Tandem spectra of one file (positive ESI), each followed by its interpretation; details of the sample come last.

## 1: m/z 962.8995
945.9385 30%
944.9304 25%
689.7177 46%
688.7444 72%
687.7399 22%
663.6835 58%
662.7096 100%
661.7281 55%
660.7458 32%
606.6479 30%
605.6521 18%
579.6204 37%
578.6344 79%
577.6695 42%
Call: Best ion formula, uncertain: C61H118NO6+. The selected precursor is its M+2 isotope peak. tR 4385 s.

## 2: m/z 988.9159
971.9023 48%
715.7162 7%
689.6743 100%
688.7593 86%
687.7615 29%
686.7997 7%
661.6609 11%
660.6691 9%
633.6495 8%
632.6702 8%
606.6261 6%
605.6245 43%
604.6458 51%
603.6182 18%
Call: Best ion formula, uncertain: C63H120NO6+. The selected precursor is its M+2 isotope peak. tR 4385 s.

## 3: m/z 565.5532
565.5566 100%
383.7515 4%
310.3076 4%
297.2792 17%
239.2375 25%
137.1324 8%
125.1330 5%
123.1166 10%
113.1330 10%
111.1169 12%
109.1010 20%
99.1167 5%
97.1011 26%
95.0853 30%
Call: Ranked ion formulas (unconfirmed): C37H73O3+ 0.83. Top candidate: [M+H]+ of C37H72O3. Under C37H73O3+: fragment formulas: 297.2792 C19H37O2+, 239.2375 C16H31O+, 137.1324 C10H17+, 125.1330 C9H17+, 123.1166 C9H15+, 113.1330 C8H17+, 111.1169 C8H15+, 109.1010 C8H13+, 99.1167 C7H15+, 97.1011 C7H13+, 95.0853 C7H11+. tR 4387 s.

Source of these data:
Source: Homo sapiens
Instrument: LTQ Orbitrap Velos
Study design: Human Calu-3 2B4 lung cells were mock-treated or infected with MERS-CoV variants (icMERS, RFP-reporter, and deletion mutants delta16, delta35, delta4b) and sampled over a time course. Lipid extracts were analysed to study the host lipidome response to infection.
This injection: treatment: MERS-CoV delta16 mutant infection; method: lipidomics, positive mode; time: 12 hours; material: Calu-3 2B4 cells
Study: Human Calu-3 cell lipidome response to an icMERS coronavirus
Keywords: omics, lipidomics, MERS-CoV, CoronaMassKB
